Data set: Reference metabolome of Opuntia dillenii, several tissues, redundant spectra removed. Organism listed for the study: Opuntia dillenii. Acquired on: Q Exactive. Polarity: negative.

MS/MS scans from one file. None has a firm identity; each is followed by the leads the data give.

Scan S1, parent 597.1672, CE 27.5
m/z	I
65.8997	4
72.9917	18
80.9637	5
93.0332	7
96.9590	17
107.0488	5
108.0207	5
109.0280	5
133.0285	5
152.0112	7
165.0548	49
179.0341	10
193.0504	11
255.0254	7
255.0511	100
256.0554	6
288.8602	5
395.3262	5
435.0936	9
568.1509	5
Best ion formula, uncertain: C23H33O18-.
Annotated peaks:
  193.0504 C10H9O4-
  255.0511 C11H11O7-
  435.0936 C20H19O11- loss of C3H14O7

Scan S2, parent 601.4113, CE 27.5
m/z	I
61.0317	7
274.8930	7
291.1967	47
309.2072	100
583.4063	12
Best ion formula, uncertain: C36H57O7-.
Annotated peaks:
  291.1967 C18H27O3-
  309.2072 C18H29O4-

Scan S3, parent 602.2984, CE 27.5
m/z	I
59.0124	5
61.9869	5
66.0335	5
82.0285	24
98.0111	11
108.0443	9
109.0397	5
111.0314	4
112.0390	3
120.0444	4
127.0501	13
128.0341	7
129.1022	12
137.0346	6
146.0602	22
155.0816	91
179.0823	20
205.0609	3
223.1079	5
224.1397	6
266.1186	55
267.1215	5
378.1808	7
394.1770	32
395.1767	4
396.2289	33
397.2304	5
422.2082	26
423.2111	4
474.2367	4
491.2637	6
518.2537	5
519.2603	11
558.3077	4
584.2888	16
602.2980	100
Best ion formula, uncertain: C33H40N5O6-.
Annotated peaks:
  146.0602 C7H6N4-•
  155.0816 C5H9N5O-•
  179.0823 C9H11N2O2-
  266.1186 C17H16NO2-
  394.1770 C22H24N3O4-
  395.1767 C26H23N2O2-
  396.2289 C23H30N3O3-
  422.2082 C24H28N3O4- loss of C9H12N2O2
  474.2367 C23H32N5O6- loss of C10H8
  519.2603 C29H35N4O5- loss of C4H5NO
  584.2888 C33H38N5O5- loss of H2O
  602.2980 precursor

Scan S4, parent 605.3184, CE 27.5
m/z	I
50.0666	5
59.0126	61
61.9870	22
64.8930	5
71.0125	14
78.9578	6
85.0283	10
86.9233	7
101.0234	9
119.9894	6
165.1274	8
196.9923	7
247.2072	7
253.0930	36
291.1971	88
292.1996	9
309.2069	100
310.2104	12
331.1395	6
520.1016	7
Candidate ion formulas, none certain: C30H45N4O9-, score 0.17.

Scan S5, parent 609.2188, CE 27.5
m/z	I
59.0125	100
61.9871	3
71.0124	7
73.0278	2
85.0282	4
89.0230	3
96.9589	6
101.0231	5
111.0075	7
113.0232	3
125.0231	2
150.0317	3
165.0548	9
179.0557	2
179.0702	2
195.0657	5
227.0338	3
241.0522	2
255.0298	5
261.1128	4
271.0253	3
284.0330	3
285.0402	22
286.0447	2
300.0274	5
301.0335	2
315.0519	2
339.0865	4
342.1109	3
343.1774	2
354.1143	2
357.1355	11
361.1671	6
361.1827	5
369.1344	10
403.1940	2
Best ion formula, uncertain: C29H37O14-.

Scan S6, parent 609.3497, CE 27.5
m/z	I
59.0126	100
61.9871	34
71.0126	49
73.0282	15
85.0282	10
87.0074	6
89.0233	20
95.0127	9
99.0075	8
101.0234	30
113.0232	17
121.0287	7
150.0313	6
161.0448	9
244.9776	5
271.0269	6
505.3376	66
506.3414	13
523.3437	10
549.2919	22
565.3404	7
Candidate ion formulas, none certain: C30H49N4O9-, score 0.16. By mass alone: 150.0313 C6H4N3O2-.

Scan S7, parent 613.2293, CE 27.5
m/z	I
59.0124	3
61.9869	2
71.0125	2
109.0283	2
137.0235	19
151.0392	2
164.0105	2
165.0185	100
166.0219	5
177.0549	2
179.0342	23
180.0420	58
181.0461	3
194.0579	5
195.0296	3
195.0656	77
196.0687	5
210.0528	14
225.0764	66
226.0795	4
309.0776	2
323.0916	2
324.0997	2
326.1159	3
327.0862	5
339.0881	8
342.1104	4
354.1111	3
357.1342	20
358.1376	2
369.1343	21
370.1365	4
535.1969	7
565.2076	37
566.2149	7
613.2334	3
Composition C32H37O12-; not identified further.
Annotated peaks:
  195.0656 C10H11O4-
  210.0528 C10H10O5-•
  225.0764 C11H13O5-
  339.0881 C19H15O6-
  357.1342 C20H21O6-
  369.1343 C21H21O6-
  535.1969 C30H31O9- loss of C2H6O3
  565.2076 C31H33O10- loss of CH4O2
  613.2334 precursor

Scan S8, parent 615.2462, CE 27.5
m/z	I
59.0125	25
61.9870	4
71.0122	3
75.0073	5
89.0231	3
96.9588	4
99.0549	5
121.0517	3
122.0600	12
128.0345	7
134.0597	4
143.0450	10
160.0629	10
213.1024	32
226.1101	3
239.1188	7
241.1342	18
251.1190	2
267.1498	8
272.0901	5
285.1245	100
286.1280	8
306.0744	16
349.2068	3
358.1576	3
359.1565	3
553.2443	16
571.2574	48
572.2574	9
Neutral losses: CO2 to 571.2574. By mass alone: 160.0629 C7H6N5-.

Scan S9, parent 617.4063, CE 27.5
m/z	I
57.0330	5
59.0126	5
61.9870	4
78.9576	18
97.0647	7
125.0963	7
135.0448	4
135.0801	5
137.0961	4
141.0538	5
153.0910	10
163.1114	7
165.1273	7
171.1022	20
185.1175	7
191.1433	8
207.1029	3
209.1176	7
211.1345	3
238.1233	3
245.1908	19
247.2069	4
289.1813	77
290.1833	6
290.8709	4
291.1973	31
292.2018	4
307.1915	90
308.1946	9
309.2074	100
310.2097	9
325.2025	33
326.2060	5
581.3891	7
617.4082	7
Best ion formula, uncertain: C36H57O8-.
Annotated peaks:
  135.0448 C8H7O2-
  171.1022 C9H15O3-
  209.1176 C12H17O3-
  245.1908 C17H25O-
  247.2069 C17H27O-
  289.1813 C18H25O3-
  291.1973 C18H27O3-
  307.1915 C18H27O4-
  309.2074 C18H29O4-
  325.2025 C18H29O5-
  617.4082 precursor

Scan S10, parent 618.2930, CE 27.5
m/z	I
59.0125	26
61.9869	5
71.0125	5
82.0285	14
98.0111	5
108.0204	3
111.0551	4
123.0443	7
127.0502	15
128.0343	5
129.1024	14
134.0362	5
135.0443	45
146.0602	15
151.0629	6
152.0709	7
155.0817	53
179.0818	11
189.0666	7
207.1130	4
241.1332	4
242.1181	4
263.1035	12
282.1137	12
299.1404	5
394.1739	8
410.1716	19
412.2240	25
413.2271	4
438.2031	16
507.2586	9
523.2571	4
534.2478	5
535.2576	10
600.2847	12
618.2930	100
Best ion formula, uncertain: C33H40N5O7-.
Annotated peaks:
  108.0204 C4H2N3O-
  123.0443 C5H5N3O-•
  134.0362 C6H4N3O-
  135.0443 C6H5N3O-•
  146.0602 C7H6N4-•
  151.0629 C6H7N4O-
  155.0817 C5H9N5O-•
  179.0818 C7H9N5O-•
  189.0666 C10H9N2O2-
  242.1181 C15H16NO2-
  263.1035 C13H15N2O4-
  282.1137 C17H16NO3-
  299.1404 C17H19N2O3-
  394.1739 C17H24N5O6-
  410.1716 C22H24N3O5-
  412.2240 C23H30N3O4-
  438.2031 C24H28N3O5- loss of C9H12N2O2
  523.2571 C28H35N4O6- loss of C5H5NO
  535.2576 C29H35N4O6- loss of C4H5NO
  600.2847 C33H38N5O6- loss of H2O
  618.2930 precursor

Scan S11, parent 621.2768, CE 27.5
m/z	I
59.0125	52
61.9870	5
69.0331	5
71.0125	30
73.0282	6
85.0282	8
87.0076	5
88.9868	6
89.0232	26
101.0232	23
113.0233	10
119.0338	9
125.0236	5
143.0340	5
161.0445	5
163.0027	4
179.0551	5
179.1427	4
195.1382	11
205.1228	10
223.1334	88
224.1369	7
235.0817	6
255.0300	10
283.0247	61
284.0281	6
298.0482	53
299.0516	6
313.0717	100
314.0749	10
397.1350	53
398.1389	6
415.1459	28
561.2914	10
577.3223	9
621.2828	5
Likely formula C28H46O15 ([M-H]-, ion C28H45O15-).
Annotated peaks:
  205.1228 C13H17O2-
  223.1334 C13H19O3-
  235.0817 C9H15O7-
  298.0482 C16H10O6-•
  313.0717 C17H13O6-
  397.1350 C15H25O12-
  415.1459 C15H27O13-
  621.2828 precursor

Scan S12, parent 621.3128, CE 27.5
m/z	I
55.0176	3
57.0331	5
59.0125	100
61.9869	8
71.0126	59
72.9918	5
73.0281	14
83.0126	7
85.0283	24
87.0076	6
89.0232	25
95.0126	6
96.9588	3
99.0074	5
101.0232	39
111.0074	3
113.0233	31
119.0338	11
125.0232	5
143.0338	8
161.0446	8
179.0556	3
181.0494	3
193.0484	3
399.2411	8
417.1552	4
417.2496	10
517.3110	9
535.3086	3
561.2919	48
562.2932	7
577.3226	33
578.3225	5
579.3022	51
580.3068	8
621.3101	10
Neutral losses: C2H2O to 579.3022, C2H4O2 to 561.2919.

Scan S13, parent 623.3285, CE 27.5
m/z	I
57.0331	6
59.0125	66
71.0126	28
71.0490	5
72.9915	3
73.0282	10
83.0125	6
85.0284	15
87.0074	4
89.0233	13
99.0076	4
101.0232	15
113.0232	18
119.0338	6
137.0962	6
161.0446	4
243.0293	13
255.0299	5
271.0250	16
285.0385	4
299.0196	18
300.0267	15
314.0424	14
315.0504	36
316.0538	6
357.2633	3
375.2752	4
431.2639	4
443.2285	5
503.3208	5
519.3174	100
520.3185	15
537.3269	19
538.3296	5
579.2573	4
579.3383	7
Likely formula C29H52O14 ([M-H]-, ion C29H51O14-).

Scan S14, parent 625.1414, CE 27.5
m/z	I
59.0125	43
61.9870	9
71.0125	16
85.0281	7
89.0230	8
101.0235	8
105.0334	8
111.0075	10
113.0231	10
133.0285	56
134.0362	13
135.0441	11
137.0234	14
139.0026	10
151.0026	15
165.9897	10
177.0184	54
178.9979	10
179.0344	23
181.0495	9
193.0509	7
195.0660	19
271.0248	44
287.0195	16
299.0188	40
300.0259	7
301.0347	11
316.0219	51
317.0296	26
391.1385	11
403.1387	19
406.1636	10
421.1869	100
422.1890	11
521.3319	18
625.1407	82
Composition C27H29O17-; not identified further.

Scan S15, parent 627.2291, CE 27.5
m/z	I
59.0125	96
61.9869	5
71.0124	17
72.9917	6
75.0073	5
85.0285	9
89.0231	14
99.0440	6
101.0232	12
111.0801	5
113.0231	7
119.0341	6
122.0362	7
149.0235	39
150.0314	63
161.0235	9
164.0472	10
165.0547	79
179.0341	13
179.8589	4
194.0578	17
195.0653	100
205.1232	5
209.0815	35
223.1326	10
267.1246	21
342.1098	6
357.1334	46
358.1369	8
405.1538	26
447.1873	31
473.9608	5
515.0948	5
By mass alone: 150.0314 C6H4N3O2-, 122.0362 C5H4N3O-.

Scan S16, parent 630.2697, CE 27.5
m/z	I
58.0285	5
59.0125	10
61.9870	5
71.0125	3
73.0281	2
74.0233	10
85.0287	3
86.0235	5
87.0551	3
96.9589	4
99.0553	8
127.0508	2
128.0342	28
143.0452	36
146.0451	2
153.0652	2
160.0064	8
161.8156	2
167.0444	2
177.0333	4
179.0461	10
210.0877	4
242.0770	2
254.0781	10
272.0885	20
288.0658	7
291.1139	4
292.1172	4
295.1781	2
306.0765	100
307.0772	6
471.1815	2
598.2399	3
Likely formula C28H45N3O11S ([M-H]-, ion C28H44N3O11S-).
Annotated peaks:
  179.0461 C8H7N2O3-
  210.0877 C9H12N3O3-
  254.0781 C10H12N3O5-
  272.0885 C10H14N3O6-
  288.0658 C10H14N3O5S-
  292.1172 C19H18NS-
  306.0765 C10H16N3O6S-
